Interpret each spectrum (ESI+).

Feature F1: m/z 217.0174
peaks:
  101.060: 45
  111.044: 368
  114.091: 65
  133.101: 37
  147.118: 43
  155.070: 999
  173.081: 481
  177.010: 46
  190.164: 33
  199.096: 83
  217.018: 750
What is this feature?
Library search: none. Formula: undetermined. Low-mass fragments fit 111.044 C6H7O2+. tR 38.6 min.

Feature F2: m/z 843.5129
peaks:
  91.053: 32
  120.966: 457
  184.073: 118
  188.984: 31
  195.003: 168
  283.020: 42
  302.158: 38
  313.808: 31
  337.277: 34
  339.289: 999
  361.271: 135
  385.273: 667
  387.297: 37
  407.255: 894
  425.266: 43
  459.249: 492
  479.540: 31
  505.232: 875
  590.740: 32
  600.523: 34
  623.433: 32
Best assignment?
Best ion formula, uncertain: C46H77NaO10P+. tR 38.8 min.
Peaks:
385.273 C25H37O3+
361.271 C21H38NaO3+
339.289 C21H39O3+
195.003 C3H9NaO6P+
184.073 C9H12O4+•

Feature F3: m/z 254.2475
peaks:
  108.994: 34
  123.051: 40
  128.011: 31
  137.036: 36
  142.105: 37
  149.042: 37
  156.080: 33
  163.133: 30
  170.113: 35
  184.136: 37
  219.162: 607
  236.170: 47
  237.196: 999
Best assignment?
The ion is C16H32NO+. This scan alone may not settle the call. Much of the strong signal is not assigned to this ion. tR 38.7 min.

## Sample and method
Species: Homo sapiens
Instrument: LTQ Orbitrap Velos
Preparation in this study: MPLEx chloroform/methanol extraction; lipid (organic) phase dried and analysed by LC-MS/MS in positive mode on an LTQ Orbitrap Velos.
Run details: time: 18 hours; treatment: mock infection; method: lipidomics, positive mode; material: Calu-3 2B4 cells
Dataset: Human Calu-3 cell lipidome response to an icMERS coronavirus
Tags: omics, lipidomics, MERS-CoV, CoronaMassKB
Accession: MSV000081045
